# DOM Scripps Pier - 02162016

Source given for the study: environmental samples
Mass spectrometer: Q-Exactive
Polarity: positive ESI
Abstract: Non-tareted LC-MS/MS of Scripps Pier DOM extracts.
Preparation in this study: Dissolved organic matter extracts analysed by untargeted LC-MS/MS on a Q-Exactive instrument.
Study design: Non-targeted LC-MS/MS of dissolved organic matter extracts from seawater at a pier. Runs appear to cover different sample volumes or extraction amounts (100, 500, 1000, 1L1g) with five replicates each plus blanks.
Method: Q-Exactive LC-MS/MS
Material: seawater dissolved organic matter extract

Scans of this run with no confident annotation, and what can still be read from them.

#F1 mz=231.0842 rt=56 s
strong (>30%): 231.0841 [precursor]
medium (5-30%): 146.0814 199.0579 [C7H12NaO5+ loss of CH4O]
weak (<5%): 83.0495 [C5H7O+] 84.0444 85.0285 [C4H5O2+] 86.0602 94.9392 97.0293 [C5H5O2+] 110.0965 111.0442 [C6H7O2+] 138.0565 147.0656 [C6H11O4+ loss of C2H5NaO2] 149.0597 153.0551 [C8H9O3+ loss of H7NaO3] 167.0341 186.0763 189.1235 210.9801 213.0695 213.1239
Assignment: Likely formula C8H16O6 ([M+Na]+, ion C8H16NaO6+). Confidence 0.71.

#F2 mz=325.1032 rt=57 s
strong (>30%): 307.0921 [C14H15N2O6+ loss of H2O] 307.1295 325.1029 [precursor]
medium (5-30%): 85.0285 [C4H5O2+] 111.0445 [C6H7O2+] 164.9895 218.0819 [C12H12NO3+] 235.1075 [C12H15N2O3+ loss of C2H2O4] 245.1280 261.0875 [C13H13N2O4+ loss of CH2O2 + H2O] 279.0971 [C13H15N2O5+ loss of CH2O2] 279.1341 281.1123 289.0817 [C14H13N2O5+ loss of 2 H2O] 289.1176 293.1433 308.1207
weak (<5%): 168.0658 [C8H10NO3+] 220.0974 [C12H14NO3+] 233.0928 [C12H13N2O3+ loss of C2H4O4] 265.0813 275.1324
Assignment: Likely formula C14H16N2O7 ([M+H]+, ion C14H17N2O7+). Confidence 0.82.

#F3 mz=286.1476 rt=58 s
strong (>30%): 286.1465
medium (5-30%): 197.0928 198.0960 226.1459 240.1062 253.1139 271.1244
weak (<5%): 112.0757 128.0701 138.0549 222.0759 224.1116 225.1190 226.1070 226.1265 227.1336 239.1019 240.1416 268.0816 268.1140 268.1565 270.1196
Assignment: The ion is C13H21N2O5+. The selected precursor is its M+1 isotope peak.

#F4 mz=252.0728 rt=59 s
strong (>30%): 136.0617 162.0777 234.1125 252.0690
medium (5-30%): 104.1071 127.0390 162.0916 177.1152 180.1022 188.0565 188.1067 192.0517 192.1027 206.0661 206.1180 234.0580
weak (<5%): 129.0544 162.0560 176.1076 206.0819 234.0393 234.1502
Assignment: The ion is C9H10N5O4+. A better scan would help confirm this.

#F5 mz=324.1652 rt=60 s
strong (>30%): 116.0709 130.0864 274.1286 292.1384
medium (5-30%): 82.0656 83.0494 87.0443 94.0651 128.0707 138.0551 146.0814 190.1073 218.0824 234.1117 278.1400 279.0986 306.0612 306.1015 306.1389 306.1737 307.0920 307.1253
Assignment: Likely formula C13H25NO8 ([M+H]+, ion C13H26NO8+).

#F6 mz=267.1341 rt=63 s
strong (>30%): 267.1353 [precursor]
medium (5-30%): 249.0872 249.1240 [C13H17N2O3+ loss of H2O]
weak (<5%): 95.0490 [C6H7O+] 98.9842 124.0760 [C7H10NO+] 147.0797 150.0553 [C8H8NO2+] 177.1028 [C10H13N2O+ loss of C3H6O3] 178.0862 [C10H12NO2+ loss of C3H7NO2] 179.0821 [C9H11N2O2+ loss of C4H8O2] 203.0828 [C11H11N2O2+ loss of C2H8O2] 205.0980 [C11H13N2O2+ loss of C2H6O2] 221.0928 [C11H13N2O3+ loss of C2H6O] 221.1312 223.1086 [C11H15N2O3+ loss of C2H4O] 231.0766 231.1134 [C13H15N2O2+ loss of 2 H2O] 235.1074 [C12H15N2O3+ loss of CH4O] 249.1486 250.0728 250.1066
Assignment: Ion formula probably C13H19N2O4+. Confidence 0.80.

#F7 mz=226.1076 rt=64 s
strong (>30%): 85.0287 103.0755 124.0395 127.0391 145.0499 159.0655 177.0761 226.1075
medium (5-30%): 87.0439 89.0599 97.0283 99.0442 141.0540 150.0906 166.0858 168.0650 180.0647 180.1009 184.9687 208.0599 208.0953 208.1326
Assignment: Neutral losses: C2H6O to 180.0647, C2H4O2 to 166.0858. Fragments with one fitting formula: 159.0655 C7H11O4+, 145.0499 C6H9O4+, 127.0391 C6H7O3+, 124.0395 C6H6NO2+, 103.0755 C5H11O2+, 99.0442 C5H7O2+, 97.0283 C5H5O2+, 89.0599 C4H9O2+, 87.0439 C4H7O2+, 85.0287 C4H5O2+. No confident formula. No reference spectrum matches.

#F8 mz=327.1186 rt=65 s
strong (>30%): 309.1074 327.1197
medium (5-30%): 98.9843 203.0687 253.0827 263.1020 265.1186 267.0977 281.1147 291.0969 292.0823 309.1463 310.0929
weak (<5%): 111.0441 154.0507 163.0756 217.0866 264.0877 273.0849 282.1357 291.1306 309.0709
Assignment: The ion is C14H19N2O7+.
